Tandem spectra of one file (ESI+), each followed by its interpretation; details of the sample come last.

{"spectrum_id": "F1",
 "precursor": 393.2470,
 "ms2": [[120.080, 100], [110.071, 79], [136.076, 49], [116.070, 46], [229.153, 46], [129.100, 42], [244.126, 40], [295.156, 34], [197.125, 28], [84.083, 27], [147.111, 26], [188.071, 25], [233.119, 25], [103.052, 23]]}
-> By mass alone: 147.111 C6H15N2O2+, 116.070 C5H10NO2+. Formula: undetermined. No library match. RT 3.7 min.

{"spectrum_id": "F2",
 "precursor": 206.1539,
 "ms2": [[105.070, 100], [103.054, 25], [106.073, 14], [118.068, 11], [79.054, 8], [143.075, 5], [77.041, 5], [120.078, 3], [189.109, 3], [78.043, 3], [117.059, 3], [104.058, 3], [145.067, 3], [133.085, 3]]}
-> Ion formula C13H20NO+; adduct and structure open. This scan alone may not settle the call. RT 2.5 min.
Peak assignments: m/z 79.054 C6H7+; m/z 103.054 C8H7+; m/z 105.070 C8H9+

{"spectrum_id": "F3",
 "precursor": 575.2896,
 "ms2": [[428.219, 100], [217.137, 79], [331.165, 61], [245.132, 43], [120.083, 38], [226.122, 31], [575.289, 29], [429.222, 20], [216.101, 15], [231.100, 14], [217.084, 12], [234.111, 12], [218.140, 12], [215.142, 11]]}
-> [M+H]+ of C27H38N6O8; a weak lead is NC(=O)CCC(NC(=O)C1CCCN1C(=O)C1CCCN1C(=O)C(N)Cc1ccccc1)C(=O)NC(CO)C(=O)O or something close to it. Class: Polypeptides. This scan alone may not settle the call. RT 3.0 min.
Candidates for C27H38N6O8 [M+H]+, with the chance of each: NC(=O)CCC(NC(=O)C1CCCN1C(=O)C1CCCN1C(=O)C(N)Cc1ccccc1)C(=O)NC(CO)C(=O)O (68%); none of these (32%)
Peak assignments: m/z 120.083 C8H10N+; m/z 215.142 C15H19O+; m/z 216.101 C13H14NO2+; m/z 226.122 C15H16NO+; m/z 234.111 C13H16NO3+; m/z 245.132 C19H17+; m/z 575.289 C27H39N6O8+ (precursor)

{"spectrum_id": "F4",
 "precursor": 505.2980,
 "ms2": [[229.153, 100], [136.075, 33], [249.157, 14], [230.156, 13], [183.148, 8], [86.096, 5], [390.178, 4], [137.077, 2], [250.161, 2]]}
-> [M+H]+ of C26H40N4O6; a weak lead is CCC(C)C(NC(=O)C1CCCN1C(=O)C(NC(=O)C(N)Cc1ccc(O)cc1)C(C)CC)C(=O)O or something close to it. Class: Polypeptides. RT 3.6 min.
Candidates for C26H40N4O6 [M+H]+, with the chance of each: CCC(C)C(NC(=O)C1CCCN1C(=O)C(NC(=O)C(N)Cc1ccc(O)cc1)C(C)CC)C(=O)O (38%); CCC(C)C(NC(=O)C1CCCN1C(=O)C(CC(C)C)NC(=O)C(N)Cc1ccc(O)cc1)C(=O)O (in silico) (3%); CCC(C)C(NC(=O)C(N)Cc1ccc(O)cc1)C(=O)N1CCCC1C(=O)NC(CC(C)C)C(=O)O (in silico) (3%); none of these (56%)
Peak assignments: m/z 86.096 C5H12N+; m/z 136.075 C8H10NO+; m/z 183.148 C10H19N2O+; m/z 229.153 C11H21N2O3+

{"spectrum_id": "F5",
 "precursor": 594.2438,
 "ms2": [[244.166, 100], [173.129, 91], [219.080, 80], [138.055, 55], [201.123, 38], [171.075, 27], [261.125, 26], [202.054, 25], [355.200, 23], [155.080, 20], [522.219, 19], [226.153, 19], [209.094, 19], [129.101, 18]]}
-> Likely formula C23H39N5O11S ([M+H]+, ion C23H40N5O11S+). This scan alone may not settle the call. RT 2.1 min.
Peak assignments: m/z 138.055 C7H8NO2+; m/z 173.129 C8H17N2O2+; m/z 201.123 C9H17N2O3+; m/z 244.166 C11H22N3O3+

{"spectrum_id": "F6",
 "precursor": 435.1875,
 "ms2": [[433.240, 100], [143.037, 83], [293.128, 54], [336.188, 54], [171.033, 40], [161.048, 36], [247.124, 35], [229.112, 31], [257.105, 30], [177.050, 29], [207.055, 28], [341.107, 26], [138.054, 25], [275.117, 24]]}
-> Ion formula probably C20H27N4O7+. This ion alone may not settle the call. RT 2.4 min.
Peak assignments: m/z 177.050 C5H9N2O5+; m/z 207.055 C13H7N2O+; m/z 229.112 C5H17N4O6+; m/z 247.124 C17H15N2+; m/z 293.128 C18H17N2O2+; m/z 336.188 C17H26N3O4+ loss of C3HNO3; m/z 341.107 C13H17N4O7+ loss of C7H10

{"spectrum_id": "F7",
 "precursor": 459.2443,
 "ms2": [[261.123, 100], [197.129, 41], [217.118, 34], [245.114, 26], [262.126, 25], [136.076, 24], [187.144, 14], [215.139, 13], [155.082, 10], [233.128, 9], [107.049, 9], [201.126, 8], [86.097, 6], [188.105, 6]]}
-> Likely formula C20H34N4O8 ([M+H]+, ion C20H35N4O8+). Class: Polypeptides. This scan alone may not settle the call. RT 2.1 min.
Candidates for C20H34N4O8 [M+H]+, with the chance of each: CCC(C)C(NC(=O)C(N)CCC(=O)O)C(=O)N1CCCC1C(=O)NC(C(=O)O)C(C)O (in silico) (8%); CC(C)CC(NC(=O)C(N)CCC(=O)O)C(=O)N1CCCC1C(=O)NC(C(=O)O)C(C)O (in silico) (5%); none of these (87%)
Peak assignments: m/z 86.097 C5H12N+; m/z 107.049 C7H7O+; m/z 136.076 C8H10NO+; m/z 155.082 C7H11N2O2+; m/z 187.144 C9H19N2O2+; m/z 197.129 C10H17N2O2+; m/z 215.139 C10H19N2O3+; m/z 217.118 C9H17N2O4+; m/z 233.128 C13H17N2O2+; m/z 245.114 C10H17N2O5+

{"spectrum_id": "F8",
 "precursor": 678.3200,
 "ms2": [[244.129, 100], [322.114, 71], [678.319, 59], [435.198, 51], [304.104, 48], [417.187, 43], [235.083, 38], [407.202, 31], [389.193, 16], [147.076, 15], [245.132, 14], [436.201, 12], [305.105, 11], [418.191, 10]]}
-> Ion formula probably C29H44N9O10+. RT 2.6 min.
Peak assignments: m/z 147.076 C5H11N2O3+; m/z 678.319 C29H44N9O10+ (precursor)

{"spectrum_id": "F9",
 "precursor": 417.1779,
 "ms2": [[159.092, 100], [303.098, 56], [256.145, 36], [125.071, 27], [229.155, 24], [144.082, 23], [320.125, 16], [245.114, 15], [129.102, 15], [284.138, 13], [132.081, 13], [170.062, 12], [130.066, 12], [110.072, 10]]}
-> Likely O=C(O)CC(NC(=O)C(Cc1c[nH]c2ccccc12)NC(=O)C1CCCN1)C(=O)O or a close isomer (C20H24N4O6, [M+H]+). RT 2.7 min.
Candidates for C20H24N4O6 [M+H]+, with the chance of each: O=C(O)CC(NC(=O)C(Cc1c[nH]c2ccccc12)NC(=O)C1CCCN1)C(=O)O (74%); none of these (26%)
Peak assignments: m/z 110.072 C5H8N3+; m/z 125.071 C6H9N2O+; m/z 129.102 C6H13N2O+; m/z 130.066 C9H8N+; m/z 132.081 C9H10N+; m/z 144.082 C10H10N+; m/z 159.092 C10H11N2+; m/z 170.062 C11H8NO+; m/z 245.114 C10H17N2O5+; m/z 256.145 C15H18N3O+; m/z 284.138 C16H18N3O2+; m/z 303.098 C15H15N2O5+; m/z 320.125 C15H18N3O5+ loss of C5H7NO

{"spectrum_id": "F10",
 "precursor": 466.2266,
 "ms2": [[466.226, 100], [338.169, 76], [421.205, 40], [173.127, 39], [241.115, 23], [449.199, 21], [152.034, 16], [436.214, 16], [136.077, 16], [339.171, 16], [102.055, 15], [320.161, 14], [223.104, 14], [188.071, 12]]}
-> Likely formula C19H33N5O7 ([M+Na]+, ion C19H33N5NaO7+). This scan alone may not settle the call. RT 2.0 min.
Peak assignments: m/z 102.055 C4H8NO2+; m/z 136.077 C8H10NO+; m/z 152.034 C7H6NO3+; m/z 173.127 C8H17N2O2+; m/z 188.071 C11H10NO2+; m/z 421.205 C18H30N4NaO6+ loss of CH3NO; m/z 436.214 C18H31N5NaO6+ loss of CH2O; m/z 449.199 C19H30N4NaO7+ loss of NH3; m/z 466.226 C19H33N5NaO7+ (precursor)

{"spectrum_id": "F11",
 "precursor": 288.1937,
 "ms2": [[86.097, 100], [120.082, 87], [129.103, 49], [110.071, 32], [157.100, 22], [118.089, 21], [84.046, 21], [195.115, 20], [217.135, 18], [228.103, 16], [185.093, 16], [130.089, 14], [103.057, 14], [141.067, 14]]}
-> Likely formula C13H25N3O4 ([M+H]+, ion C13H26N3O4+). This scan alone may not settle the call. RT 2.8 min.
Candidates for C13H25N3O4 [M+H]+, with the chance of each: Ile-Gly-Val, CCC(C)C(N)C(=O)NCC(=O)NC(C(=O)O)C(C)C (11%); none of these (89%)
Peak assignments: m/z 84.046 C4H6NO+; m/z 86.097 C5H12N+; m/z 110.071 C5H8N3+; m/z 120.082 C8H10N+; m/z 129.103 C6H13N2O+; m/z 141.067 C6H9N2O2+; m/z 157.100 C12H13+; m/z 185.093 C8H13N2O3+; m/z 195.115 C10H15N2O2+ loss of C3H11NO2; m/z 217.135 C13H17N2O+ loss of H9NO3

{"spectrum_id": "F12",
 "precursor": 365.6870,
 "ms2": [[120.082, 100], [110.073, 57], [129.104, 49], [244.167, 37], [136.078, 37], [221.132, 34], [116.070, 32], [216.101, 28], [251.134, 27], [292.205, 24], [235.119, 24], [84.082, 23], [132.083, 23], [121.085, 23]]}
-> By mass alone: 116.070 C5H10NO2+, 84.082 C5H10N+. Possible markers: 84.082 (lysine or pipecolate immonium). Formula: undetermined. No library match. RT 3.2 min.

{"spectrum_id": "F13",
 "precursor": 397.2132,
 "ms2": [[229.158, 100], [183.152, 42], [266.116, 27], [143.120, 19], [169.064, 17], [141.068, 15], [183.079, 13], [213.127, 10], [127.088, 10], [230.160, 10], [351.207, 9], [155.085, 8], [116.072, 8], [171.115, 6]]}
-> By mass alone: 127.088 C6H11N2O+, 116.072 C5H10NO2+. Formula: undetermined. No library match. RT 3.1 min.

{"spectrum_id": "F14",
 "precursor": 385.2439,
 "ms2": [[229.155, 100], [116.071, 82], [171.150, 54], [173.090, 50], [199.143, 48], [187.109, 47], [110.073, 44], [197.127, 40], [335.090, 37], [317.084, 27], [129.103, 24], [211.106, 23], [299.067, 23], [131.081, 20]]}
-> Likely formula C18H32N4O5 ([M+H]+, ion C18H33N4O5+). Class: Polypeptides. This scan alone may not settle the call. RT 2.1 min.
Candidates for C18H32N4O5 [M+H]+, with the chance of each: CC(C)CC(NC(=O)C1CCCN1C(=O)C(N)C(C)C)C(=O)NCC(=O)O (in silico) (15%); CCC(C)C(NC(=O)C1CCCN1C(=O)C(N)C(C)C)C(=O)NCC(=O)O (in silico) (4%); none of these (81%)
Peak assignments: m/z 116.071 C5H10NO2+; m/z 129.103 C6H13N2O+; m/z 131.081 C5H11N2O2+; m/z 171.150 C9H19N2O+; m/z 173.090 C7H13N2O3+; m/z 187.109 C8H15N2O3+; m/z 197.127 C10H17N2O2+; m/z 199.143 C10H19N2O2+; m/z 229.155 C11H21N2O3+

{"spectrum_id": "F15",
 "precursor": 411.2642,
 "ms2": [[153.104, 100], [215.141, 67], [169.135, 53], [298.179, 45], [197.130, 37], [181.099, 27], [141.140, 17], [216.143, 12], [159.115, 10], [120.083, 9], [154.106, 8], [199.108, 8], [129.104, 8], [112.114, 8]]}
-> Ion formula probably C20H35N4O5+. RT 3.2 min.
Peak assignments: m/z 112.114 C7H14N+; m/z 120.083 C8H10N+; m/z 129.104 C6H13N2O+; m/z 141.140 C8H17N2+; m/z 153.104 C8H13N2O+; m/z 159.115 C12H15+; m/z 169.135 C9H17N2O+; m/z 181.099 C9H13N2O2+; m/z 199.108 C9H15N2O3+

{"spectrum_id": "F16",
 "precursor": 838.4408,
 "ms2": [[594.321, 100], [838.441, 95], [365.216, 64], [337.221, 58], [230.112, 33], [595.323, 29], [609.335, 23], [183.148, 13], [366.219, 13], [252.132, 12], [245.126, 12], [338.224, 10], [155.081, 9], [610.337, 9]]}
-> [M+H]+ of C41H59N9O10; a weak lead is CCC(C)C(NC(=O)C1CCCN1C(=O)CNC(=O)C1CCCN1C(=O)C(Cc1ccccc1)NC(=O)C1CCCN1)C(=O)N1CCCC1C(=O)NC(CC(N)=O)C(=O)O or something close to it. Class: Peptidomimetics. RT 3.6 min.
Candidates for C41H59N9O10 [M+H]+, with the chance of each: CCC(C)C(NC(=O)C1CCCN1C(=O)CNC(=O)C1CCCN1C(=O)C(Cc1ccccc1)NC(=O)C1CCCN1)C(=O)N1CCCC1C(=O)NC(CC(N)=O)C(=O)O (52%); CC(C)CC(NC(=O)C1CCCN1C(=O)CNC(=O)C1CCCN1C(=O)C(Cc1ccccc1)NC(=O)C1CCCN1)C(=O)N1CCCC1C(=O)NC(CC(N)=O)C(=O)O (in silico) (5%); none of these (43%)
Peak assignments: m/z 155.081 C7H11N2O2+; m/z 183.148 C10H19N2O+; m/z 838.441 C41H60N9O10+ (precursor)

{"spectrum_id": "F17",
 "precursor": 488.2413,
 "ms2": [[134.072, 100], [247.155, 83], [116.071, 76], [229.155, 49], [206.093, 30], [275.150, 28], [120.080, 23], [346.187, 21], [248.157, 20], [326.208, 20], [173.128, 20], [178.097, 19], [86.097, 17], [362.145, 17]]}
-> By mass alone: 116.071 C5H10NO2+, 86.097 C5H12N+. Possible markers: 86.097 (leucine or isoleucine immonium). Formula: undetermined. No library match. RT 3.8 min.

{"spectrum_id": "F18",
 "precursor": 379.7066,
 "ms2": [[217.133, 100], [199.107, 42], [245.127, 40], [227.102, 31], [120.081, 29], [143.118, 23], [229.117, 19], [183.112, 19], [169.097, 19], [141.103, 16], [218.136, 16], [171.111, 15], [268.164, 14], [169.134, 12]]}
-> Formula: undetermined. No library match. RT 3.8 min.

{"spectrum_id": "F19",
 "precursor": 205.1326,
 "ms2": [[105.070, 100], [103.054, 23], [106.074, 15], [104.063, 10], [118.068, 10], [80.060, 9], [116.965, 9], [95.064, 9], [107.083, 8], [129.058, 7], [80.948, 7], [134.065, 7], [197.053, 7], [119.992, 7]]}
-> Ion formula probably C12H17N2O+. This scan alone may not settle the call. RT 3.9 min.
Peak assignments: m/z 103.054 C8H7+; m/z 105.070 C8H9+

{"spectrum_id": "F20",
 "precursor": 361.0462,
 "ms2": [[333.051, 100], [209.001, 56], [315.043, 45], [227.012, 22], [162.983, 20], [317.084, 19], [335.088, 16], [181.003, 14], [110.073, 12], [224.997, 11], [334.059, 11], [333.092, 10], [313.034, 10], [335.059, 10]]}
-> Losses from the precursor: CO to 333.051, CH2O2 to 315.043. Ranked ion formulas (unconfirmed): C11H13N4O8S+ 0.13. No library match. RT 2.3 min.

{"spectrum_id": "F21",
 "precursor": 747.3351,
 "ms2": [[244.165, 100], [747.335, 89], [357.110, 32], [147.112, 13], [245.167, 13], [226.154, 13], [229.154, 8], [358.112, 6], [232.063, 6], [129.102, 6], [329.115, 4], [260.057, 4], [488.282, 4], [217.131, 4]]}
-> Ion formula probably C30H51N8O12S+. The call may need more than this one scan. RT 3.8 min.
Peak assignments: m/z 129.102 C6H13N2O+; m/z 147.112 C6H15N2O2+; m/z 226.154 C11H20N3O2+; m/z 244.165 C11H22N3O3+; m/z 747.335 C30H51N8O12S+ (precursor)

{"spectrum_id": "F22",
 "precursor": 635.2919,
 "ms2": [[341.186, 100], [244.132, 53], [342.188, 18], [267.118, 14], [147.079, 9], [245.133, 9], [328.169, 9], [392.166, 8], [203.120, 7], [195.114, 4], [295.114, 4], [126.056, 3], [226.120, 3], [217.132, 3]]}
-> Likely formula C29H42N6O8S ([M+H]+, ion C29H43N6O8S+). RT 3.2 min.
Candidates for C29H42N6O8S [M+H]+, with the chance of each: CS(=O)CCC(N)C(=O)NC(Cc1ccccc1)C(=O)N1CCCC1C(=O)N1CCCC1C(=O)NC(CCC(N)=O)C(=O)O (in silico) (10%); none of these (90%)

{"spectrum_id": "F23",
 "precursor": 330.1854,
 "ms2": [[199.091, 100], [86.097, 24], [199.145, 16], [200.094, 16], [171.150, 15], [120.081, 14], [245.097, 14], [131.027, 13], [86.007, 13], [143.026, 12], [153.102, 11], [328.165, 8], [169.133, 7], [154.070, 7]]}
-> By mass alone: 86.097 C5H12N+. Possible markers: 86.097 (leucine or isoleucine immonium). Ranked ion formulas (unconfirmed): C15H28N3O3S+ 0.47. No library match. RT 3.9 min.

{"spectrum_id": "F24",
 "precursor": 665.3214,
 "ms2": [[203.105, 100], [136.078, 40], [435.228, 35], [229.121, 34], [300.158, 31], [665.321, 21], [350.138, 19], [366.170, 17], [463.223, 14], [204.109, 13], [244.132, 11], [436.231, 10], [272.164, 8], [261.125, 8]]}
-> Likely formula C30H44N6O11 ([M+H]+, ion C30H45N6O11+). RT 2.9 min.
Peak assignments: m/z 136.078 C8H10NO+; m/z 665.321 C30H45N6O11+ (precursor)

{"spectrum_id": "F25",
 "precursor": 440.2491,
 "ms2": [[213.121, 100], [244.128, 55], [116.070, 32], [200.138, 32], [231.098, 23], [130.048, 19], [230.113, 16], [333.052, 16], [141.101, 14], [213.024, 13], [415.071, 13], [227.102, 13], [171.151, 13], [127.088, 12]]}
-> Likely formula C20H33N5O6 ([M+H]+, ion C20H34N5O6+). This scan alone may not settle the call. RT 2.3 min.
Peak assignments: m/z 116.070 C5H10NO2+; m/z 127.088 C6H11N2O+; m/z 141.101 C7H13N2O+; m/z 171.151 C9H19N2O+; m/z 200.138 C9H18N3O2+; m/z 213.024 C6H5N4O5+; m/z 213.121 C5H17N4O5+; m/z 227.102 C10H15N2O4+; m/z 230.113 C9H16N3O4+; m/z 231.098 C9H15N2O5+; m/z 244.128 C10H18N3O4+

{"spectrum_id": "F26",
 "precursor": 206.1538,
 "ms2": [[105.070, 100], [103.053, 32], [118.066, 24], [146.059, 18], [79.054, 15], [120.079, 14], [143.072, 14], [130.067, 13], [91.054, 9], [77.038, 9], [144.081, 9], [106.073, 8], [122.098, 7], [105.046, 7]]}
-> Likely formula C13H19NO ([M+H]+, ion C13H20NO+). RT 1.9 min.
Peak assignments: m/z 77.038 C6H5+; m/z 79.054 C6H7+; m/z 91.054 C7H7+; m/z 103.053 C8H7+; m/z 105.070 C8H9+; m/z 118.066 C8H8N+ loss of C5H12O; m/z 120.079 C8H10N+ loss of C5H10O; m/z 122.098 C8H12N+ loss of C5H8O; m/z 144.081 C10H10N+ loss of C3H10O

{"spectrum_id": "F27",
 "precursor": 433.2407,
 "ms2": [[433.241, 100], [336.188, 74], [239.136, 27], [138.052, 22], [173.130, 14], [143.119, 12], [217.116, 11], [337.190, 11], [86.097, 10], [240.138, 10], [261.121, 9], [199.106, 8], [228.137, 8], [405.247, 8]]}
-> Likely formula C20H34N4O5 ([M+Na]+, ion C20H34N4NaO5+). This scan alone may not settle the call. RT 2.3 min.
Candidates for C20H34N4O5 [M+Na]+, with the chance of each: CC(C)C(N)C(=O)NC(C(=O)N1CCCC1C(=O)N1CCCC1C(=O)O)C(C)C (16%); none of these (84%)
Peak assignments: m/z 86.097 C5H12N+; m/z 143.119 C7H15N2O+; m/z 405.247 C19H34N4NaO4+ loss of CO; m/z 433.241 C20H34N4NaO5+ (precursor)

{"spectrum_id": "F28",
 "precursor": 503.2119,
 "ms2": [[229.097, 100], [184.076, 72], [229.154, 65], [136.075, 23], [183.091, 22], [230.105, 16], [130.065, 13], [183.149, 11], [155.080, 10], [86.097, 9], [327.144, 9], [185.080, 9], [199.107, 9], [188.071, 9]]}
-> By mass alone: 86.097 C5H12N+. Formula: undetermined. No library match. RT 3.8 min.

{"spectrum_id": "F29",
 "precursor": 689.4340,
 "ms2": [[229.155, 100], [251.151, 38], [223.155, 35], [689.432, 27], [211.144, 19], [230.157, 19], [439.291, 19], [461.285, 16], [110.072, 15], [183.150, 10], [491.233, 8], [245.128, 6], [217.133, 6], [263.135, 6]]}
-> [M+H]+ of C34H56N8O7; a weak lead is CC(C)CC(NC(=O)C1CCCN1C(=O)C(CC(C)C)NC(=O)C1CCCN1C(=O)C(CC(C)C)NC(=O)C(N)Cc1cnc[nH]1)C(=O)O or something close to it. RT 3.9 min.
Candidates for C34H56N8O7 [M+H]+, with the chance of each: CC(C)CC(NC(=O)C1CCCN1C(=O)C(CC(C)C)NC(=O)C1CCCN1C(=O)C(CC(C)C)NC(=O)C(N)Cc1cnc[nH]1)C(=O)O (31%); CC(C)CC(N)C(=O)NC(Cc1cnc[nH]1)C(=O)NC(CC(C)C)C(=O)N1CCCC1C(=O)NC(CC(C)C)C(=O)N1CCCC1C(=O)O (4%); none of these (65%)
Peak assignments: m/z 110.072 C5H8N3+; m/z 183.150 C10H19N2O+; m/z 217.133 C13H17N2O+; m/z 229.155 C11H21N2O3+; m/z 491.233 C21H31N8O6+; m/z 689.432 C34H57N8O7+ (precursor)

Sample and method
Source given for the study: environmental samples
Acquired on: maXis
Preparation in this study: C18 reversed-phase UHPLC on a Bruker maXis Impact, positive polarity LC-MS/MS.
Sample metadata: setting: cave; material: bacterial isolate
Study: Cave Bacteria Metabolic Profiling
Repository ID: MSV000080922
